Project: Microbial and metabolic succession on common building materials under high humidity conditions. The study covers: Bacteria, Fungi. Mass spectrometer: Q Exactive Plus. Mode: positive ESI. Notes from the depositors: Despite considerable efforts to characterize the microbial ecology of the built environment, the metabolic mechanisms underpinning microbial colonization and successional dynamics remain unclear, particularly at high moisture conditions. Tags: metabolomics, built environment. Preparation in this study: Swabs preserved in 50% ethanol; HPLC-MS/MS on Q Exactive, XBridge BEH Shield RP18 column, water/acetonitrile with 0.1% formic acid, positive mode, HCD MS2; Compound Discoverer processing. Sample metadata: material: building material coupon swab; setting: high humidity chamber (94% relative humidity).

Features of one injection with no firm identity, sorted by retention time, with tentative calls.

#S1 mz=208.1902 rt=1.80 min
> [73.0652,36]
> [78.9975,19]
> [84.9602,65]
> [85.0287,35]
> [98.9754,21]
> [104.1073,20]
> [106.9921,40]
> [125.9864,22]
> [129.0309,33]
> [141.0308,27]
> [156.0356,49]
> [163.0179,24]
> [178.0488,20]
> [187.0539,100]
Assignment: Ion formula probably C10H26NO3+. A better scan would help confirm this. Much of the strong signal is not assigned to this ion.

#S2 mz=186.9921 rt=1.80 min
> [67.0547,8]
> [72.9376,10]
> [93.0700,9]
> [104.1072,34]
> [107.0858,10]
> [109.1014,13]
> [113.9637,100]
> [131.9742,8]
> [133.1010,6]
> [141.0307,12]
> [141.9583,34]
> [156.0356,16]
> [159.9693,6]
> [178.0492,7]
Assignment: Likely iron adduct ion: FeC5H9NO3+.

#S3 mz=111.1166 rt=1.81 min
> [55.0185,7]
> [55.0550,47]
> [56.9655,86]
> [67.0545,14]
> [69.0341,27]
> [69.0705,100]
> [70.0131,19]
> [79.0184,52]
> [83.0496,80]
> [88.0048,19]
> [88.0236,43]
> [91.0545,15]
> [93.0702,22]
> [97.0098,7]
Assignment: Ion formula probably C8H15+. Much of the strong signal is not assigned to this ion.

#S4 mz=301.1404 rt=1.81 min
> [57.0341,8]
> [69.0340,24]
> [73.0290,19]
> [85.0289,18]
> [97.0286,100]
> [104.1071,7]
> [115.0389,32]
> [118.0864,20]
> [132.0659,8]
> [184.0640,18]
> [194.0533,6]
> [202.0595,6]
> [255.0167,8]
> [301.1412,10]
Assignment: [M+Na]+ of C16H22O4; a weak lead is Dibutyl phthalate, CCCCOC(=O)c1ccccc1C(=O)OCCCC or something close to it. Likely class: Benzene and substituted derivatives. This ion alone may not settle the call.
Annotated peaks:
57.0341 C3H5O+
69.0340 C4H5O+
73.0290 C3H5O2+
85.0289 C4H5O2+
97.0286 C5H5O2+
115.0389 C5H7O3+
301.1412 C16H22NaO4+ precursor

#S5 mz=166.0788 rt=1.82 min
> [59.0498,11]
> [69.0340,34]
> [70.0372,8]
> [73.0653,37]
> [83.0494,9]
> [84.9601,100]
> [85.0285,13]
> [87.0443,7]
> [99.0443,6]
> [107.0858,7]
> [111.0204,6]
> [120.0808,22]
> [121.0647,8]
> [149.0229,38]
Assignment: No formula scored well. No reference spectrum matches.

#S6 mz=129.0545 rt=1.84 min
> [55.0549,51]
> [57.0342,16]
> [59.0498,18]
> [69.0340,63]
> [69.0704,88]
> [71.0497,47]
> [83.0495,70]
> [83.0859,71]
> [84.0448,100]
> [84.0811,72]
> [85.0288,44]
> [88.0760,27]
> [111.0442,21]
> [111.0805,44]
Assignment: Mass differences fit H2O to 111.0442, CH2O2 to 83.0495, C2H4O2 to 69.0340, C2H2O3 to 55.0549. Small ions: 111.0442 C6H7O2+, 85.0288 C4H5O2+, 84.0448 C4H6NO+, 83.0495 C5H7O+, 71.0497 C4H7O+, 69.0704 C5H9+, 69.0340 C4H5O+, 59.0498 C3H7O+, 57.0342 C3H5O+, 55.0549 C4H7+. Often a marker: 84.0448 (glutamate or glutamine fragment); isomers are possible. No formula scored well. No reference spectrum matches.

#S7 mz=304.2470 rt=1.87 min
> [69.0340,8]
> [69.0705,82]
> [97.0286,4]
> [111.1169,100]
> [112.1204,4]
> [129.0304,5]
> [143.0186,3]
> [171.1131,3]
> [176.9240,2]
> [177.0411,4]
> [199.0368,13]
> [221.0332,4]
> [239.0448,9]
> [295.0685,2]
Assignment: [M+NH4]+ of C16H30O4; a weak lead is 2,2,4-Trimethyl-1,3-pentadienol diisobutyrate, CC(C)C(=O)OCC(C)(C)C(OC(=O)C(C)C)C(C)C or something close to it.
Annotated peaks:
69.0340 C4H5O+
69.0705 C5H9+
97.0286 C5H5O2+
111.1169 C8H15+
Possible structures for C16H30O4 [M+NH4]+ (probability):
2,2,4-Trimethyl-1,3-pentadienol diisobutyrate, CC(C)C(=O)OCC(C)(C)C(OC(=O)C(C)C)C(C)C, p=0.25
2,4,4-trimethylpentane-1,3-diyl bis(2-methylpropanoate), CC(C)C(=O)OCC(C)C(OC(=O)C(C)C)C(C)(C)C, p=0.05
(3-butanoyloxy-2,2,4-trimethylpentyl) butanoate, CCCC(=O)OCC(C)(C)C(OC(=O)CCC)C(C)C, p=0.04
other, p=0.66

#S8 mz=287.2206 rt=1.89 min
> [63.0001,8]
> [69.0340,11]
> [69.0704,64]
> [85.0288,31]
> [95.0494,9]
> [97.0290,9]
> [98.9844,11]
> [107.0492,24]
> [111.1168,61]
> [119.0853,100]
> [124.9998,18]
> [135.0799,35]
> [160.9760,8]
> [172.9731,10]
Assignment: [M+H]+ of C16H30O4, probably 2,2,4-Trimethyl-1,3-pentadienol diisobutyrate, CC(C)C(=O)OCC(C)(C)C(OC(=O)C(C)C)C(C)C.
Annotated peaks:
69.0340 C4H5O+
69.0704 C5H9+
85.0288 C4H5O2+
95.0494 C6H7O+
97.0290 C5H5O2+
107.0492 C7H7O+
111.1168 C8H15+
119.0853 C9H11+
135.0799 C9H11O+
Possible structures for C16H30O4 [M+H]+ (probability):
2,2,4-Trimethyl-1,3-pentadienol diisobutyrate, CC(C)C(=O)OCC(C)(C)C(OC(=O)C(C)C)C(C)C, p=0.78
other, p=0.22

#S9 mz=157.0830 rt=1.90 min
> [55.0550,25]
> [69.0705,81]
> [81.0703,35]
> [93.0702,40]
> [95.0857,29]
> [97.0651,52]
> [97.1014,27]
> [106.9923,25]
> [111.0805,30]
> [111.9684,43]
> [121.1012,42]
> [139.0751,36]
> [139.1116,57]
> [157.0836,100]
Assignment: Ion formula probably C6H14NaO3+. A better scan would help confirm this.

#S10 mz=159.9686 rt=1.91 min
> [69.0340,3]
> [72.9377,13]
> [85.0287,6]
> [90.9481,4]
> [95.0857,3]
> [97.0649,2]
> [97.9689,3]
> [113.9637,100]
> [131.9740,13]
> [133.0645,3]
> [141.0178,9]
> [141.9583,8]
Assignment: Likely iron adduct ion: FeC3H6NO3+.

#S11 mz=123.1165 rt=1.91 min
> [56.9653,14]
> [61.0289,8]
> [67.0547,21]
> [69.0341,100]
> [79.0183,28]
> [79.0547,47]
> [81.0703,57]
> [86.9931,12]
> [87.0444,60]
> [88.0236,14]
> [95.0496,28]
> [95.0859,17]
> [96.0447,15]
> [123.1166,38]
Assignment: Ion formula probably C9H15+.

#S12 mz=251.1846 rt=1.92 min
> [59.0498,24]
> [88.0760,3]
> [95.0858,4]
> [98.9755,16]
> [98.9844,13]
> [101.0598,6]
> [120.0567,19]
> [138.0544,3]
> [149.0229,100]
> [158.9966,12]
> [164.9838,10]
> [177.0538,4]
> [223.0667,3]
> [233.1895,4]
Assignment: Ion formula probably C12H27O5+. This spectrum alone may not be enough to confirm it. Much of the strong signal is not assigned to this ion.

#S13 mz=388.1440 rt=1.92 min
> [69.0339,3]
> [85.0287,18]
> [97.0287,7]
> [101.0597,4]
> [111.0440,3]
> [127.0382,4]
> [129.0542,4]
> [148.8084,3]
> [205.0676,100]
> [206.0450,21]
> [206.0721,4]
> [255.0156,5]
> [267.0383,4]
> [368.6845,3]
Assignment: Ion formula probably C13H26NO12+. Much of the strong signal is not assigned to this ion.

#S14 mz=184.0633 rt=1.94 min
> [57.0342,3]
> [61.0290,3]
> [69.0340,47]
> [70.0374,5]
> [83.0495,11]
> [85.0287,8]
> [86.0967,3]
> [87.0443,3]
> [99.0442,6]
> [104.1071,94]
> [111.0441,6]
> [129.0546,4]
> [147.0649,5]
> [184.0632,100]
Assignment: Ion formula probably C5H14NO4S+. Likely class: Organic sulfuric acids and derivatives.
Annotated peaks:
69.0340 C4H5O+
83.0495 C5H7O+
85.0287 C4H5O2+
99.0442 C5H7O2+
104.1071 C5H14NO+
184.0632 C5H14NO4S+ precursor

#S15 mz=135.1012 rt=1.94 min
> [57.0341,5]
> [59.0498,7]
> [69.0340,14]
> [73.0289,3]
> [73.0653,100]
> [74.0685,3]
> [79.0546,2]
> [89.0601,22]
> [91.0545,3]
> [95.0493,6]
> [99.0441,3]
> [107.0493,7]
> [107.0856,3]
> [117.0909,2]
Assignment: [M+H]+ of C6H14O3, probably 2-(2-Ethoxyethoxy)ethanol, CCOCCOCCO.
Annotated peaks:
57.0341 C3H5O+
59.0498 C3H7O+
69.0340 C4H5O+
73.0653 C4H9O+ (piece *CCOCC)
89.0601 C4H9O2+
Possible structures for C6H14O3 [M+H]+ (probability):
2-(2-Ethoxyethoxy)ethanol, CCOCCOCCO, p=0.77
other, p=0.23

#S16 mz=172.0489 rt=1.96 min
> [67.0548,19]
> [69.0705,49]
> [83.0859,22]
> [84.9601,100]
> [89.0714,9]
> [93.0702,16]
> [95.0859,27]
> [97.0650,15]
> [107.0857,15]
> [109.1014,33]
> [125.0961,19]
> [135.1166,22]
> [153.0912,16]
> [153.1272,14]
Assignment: Small ions: 93.0702 C7H9+, 89.0714 C3H9N2O+, 67.0548 C5H7+. No formula scored well. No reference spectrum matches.

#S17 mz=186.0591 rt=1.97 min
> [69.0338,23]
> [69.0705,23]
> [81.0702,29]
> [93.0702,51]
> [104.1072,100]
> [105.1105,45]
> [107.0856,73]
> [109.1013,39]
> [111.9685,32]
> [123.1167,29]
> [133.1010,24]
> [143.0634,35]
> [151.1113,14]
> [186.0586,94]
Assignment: Small ions: 107.0856 C8H11+, 93.0702 C7H9+, 81.0702 C6H9+, 69.0705 C5H9+, 69.0338 C4H5O+. No formula scored well. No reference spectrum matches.

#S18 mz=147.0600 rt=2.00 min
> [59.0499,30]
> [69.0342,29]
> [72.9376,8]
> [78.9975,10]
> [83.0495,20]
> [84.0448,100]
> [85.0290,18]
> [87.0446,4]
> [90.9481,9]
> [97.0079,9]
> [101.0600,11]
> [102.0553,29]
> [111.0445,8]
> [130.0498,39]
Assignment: Mass differences fit C5H8 to 78.9975. Small ions: 84.0448 C4H6NO+, 83.0495 C5H7O+, 69.0342 C4H5O+. Often a marker: 84.0448 (glutamate or glutamine fragment); isomers are possible. No formula scored well. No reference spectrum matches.

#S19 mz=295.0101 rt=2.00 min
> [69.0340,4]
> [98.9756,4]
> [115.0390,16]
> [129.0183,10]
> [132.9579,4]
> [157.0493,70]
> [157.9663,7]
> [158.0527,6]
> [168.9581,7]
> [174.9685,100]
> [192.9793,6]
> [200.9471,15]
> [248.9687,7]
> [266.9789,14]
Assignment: Mass differences fit C2H4 to 266.9789. Small ions: 129.0183 C5H5O4+, 115.0390 C5H7O3+. No formula scored well. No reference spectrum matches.

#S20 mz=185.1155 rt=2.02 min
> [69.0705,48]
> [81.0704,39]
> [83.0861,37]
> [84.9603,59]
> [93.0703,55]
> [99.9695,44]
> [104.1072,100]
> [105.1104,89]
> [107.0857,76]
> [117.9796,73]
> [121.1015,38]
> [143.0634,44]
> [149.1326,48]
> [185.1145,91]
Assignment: Small ions: 107.0857 C8H11+, 104.1072 C5H14NO+. Often a marker: 104.1072 (choline); isomers are possible. No formula scored well. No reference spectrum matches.

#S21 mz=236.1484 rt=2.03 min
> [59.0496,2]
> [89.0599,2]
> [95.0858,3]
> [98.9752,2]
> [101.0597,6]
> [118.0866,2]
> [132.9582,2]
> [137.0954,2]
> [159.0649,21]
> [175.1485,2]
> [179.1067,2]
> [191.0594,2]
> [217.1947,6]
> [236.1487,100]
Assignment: Likely formula C10H22NO5 ([M]+, ion C10H22NO5+). A better scan would help confirm this.
Annotated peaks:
59.0496 C3H7O+
89.0599 C4H9O2+
95.0858 C7H11+
101.0597 C5H9O2+
118.0866 C5H12NO2+
137.0954 C9H13O+
159.0649 C7H11O4+
236.1487 C10H22NO5+ precursor
Possible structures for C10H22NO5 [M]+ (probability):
C[N+](C)(C)CC(=O)OCC(CO)(CO)CO (in silico), p=0.16
other, p=0.84

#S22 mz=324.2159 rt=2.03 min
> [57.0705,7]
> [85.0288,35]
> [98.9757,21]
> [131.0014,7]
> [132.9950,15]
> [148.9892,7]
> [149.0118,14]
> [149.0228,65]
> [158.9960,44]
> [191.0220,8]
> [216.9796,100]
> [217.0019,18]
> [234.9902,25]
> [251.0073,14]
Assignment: Composition C18H30NO4+; not identified further. A better scan would help confirm this. Much of the strong signal is not assigned to this ion.

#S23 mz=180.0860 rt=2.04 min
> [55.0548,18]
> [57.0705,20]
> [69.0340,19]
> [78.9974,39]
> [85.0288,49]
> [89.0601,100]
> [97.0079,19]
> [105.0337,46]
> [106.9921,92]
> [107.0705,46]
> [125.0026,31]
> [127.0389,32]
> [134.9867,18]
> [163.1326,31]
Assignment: Likely formula C6H10O5 ([M+NH4]+, ion C6H14NO5+).
Annotated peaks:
55.0548 C4H7+
57.0705 C4H9+
69.0340 C4H5O+
85.0288 C4H5O2+
89.0601 C4H9O2+
107.0705 C4H11O3+
127.0389 C6H7O3+
Possible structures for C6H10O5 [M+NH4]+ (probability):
1,6-anhydro-b-glucose, OC1C2COC(O2)C(O)C1O, p=0.40
3,6-anhydro-galactose, OC1OC2COC(C1O)C2O, p=0.09
conduritol b epoxide, OC1C(O)C(O)C2OC2C1O, p=0.04
1,5-Anhydro-fructose, O=C1COC(CO)C(O)C1O, p=0.03
other, p=0.44

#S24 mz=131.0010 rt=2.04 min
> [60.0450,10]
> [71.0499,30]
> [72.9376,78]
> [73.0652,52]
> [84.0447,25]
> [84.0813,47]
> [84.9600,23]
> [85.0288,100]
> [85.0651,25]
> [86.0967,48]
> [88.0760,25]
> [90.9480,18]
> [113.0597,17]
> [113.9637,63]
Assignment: Mass differences fit C2H6O to 84.9600. No formula scored well. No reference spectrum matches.

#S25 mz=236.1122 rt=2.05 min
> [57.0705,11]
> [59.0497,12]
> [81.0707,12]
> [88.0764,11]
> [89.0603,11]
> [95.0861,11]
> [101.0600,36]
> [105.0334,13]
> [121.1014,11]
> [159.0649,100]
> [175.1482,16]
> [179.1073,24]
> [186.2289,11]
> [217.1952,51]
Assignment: Tentatively triacetin, CC(=O)OCC(COC(C)=O)OC(C)=O (C9H14O6, [M+NH4]+).
Annotated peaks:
57.0705 C4H9+
59.0497 C3H7O+
81.0707 C6H9+
89.0603 C4H9O2+
95.0861 C7H11+
101.0600 C5H9O2+
105.0334 C7H5O+
159.0649 C7H11O4+
Possible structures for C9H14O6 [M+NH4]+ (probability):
triacetin, CC(=O)OCC(COC(C)=O)OC(C)=O, p=0.51
1,1-diacetyloxypropan-2-yl acetate, CC(=O)OC(C)C(OC(C)=O)OC(C)=O, p=0.15
other, p=0.34

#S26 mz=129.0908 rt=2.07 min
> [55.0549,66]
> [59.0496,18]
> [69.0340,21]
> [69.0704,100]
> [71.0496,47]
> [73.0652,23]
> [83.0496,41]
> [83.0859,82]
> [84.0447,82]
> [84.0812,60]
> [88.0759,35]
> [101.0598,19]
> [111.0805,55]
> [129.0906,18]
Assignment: Mass differences fit H2O to 111.0805, CH2O2 to 83.0859, C2H6O to 83.0496, C2H4O2 to 69.0704. Small ions: 111.0805 C7H11O+, 101.0598 C5H9O2+, 88.0759 C4H10NO+, 84.0812 C5H10N+, 84.0447 C4H6NO+, 83.0859 C6H11+, 83.0496 C5H7O+, 73.0652 C4H9O+, 71.0496 C4H7O+, 69.0704 C5H9+, 69.0340 C4H5O+, 59.0496 C3H7O+, 55.0549 C4H7+. Often a marker: 84.0812 (lysine or pipecolate immonium), 84.0447 (glutamate or glutamine fragment); isomers are possible. No formula scored well. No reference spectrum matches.

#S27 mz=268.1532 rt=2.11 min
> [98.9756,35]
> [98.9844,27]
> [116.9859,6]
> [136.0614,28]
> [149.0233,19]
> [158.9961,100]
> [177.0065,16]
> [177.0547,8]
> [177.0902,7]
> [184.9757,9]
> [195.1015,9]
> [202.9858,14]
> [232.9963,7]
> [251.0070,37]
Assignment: Ion formula probably C14H22NO4+. A better scan would help confirm this. Much of the strong signal is not assigned to this ion.

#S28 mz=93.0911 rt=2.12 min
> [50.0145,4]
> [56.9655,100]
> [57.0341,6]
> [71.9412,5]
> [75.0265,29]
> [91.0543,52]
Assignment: No formula scored well. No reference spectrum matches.

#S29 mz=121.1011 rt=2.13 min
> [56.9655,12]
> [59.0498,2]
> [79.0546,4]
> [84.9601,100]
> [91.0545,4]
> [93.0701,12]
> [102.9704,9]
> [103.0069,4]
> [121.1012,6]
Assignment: Composition C9H13+; not identified further. This ion alone may not settle the call. Much of the strong signal is not assigned to this ion.
